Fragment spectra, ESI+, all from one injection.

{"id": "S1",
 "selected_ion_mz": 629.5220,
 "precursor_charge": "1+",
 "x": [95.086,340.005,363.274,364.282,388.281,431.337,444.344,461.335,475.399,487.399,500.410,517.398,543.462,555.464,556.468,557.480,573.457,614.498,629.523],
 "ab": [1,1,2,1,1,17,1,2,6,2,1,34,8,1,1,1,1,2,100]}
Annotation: Tentative formulas, best first: C34H69N4O6+ (score 0.10, explains 97%). RT = 38.8 min

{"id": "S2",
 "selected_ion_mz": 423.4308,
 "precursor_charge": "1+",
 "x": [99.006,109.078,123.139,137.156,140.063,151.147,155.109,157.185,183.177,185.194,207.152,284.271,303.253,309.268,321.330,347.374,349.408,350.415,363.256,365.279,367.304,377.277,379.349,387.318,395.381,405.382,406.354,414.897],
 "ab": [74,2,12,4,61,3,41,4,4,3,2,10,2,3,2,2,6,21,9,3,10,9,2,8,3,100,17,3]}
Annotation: Best ion formula, uncertain: C27H55N2O+. A better scan would help confirm this. Some main peaks are unassigned, so the spectrum may be mixed. RT = 38.3 min

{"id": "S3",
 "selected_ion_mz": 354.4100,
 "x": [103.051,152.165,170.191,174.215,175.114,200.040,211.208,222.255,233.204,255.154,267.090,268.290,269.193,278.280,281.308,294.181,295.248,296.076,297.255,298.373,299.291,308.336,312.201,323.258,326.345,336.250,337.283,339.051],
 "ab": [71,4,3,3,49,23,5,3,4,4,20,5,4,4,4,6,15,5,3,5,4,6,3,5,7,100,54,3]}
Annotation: Best ion formula, uncertain: C24H52N+. Some main peaks are unassigned, so the spectrum may be mixed. RT = 38.7 min

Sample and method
Organism or sample type: Homo sapiens
Mass spectrometer: LTQ Orbitrap Velos
Study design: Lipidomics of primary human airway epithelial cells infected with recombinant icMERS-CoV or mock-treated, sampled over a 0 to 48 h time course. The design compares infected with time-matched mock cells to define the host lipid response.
Material: primary human airway epithelial cells
Time: 0 h
Extract: MPLEx chloroform/methanol, lipid phase
Treatment: mock infection
Method: lipidomics, positive mode, LC-MS/MS, LTQ Orbitrap Velos
Data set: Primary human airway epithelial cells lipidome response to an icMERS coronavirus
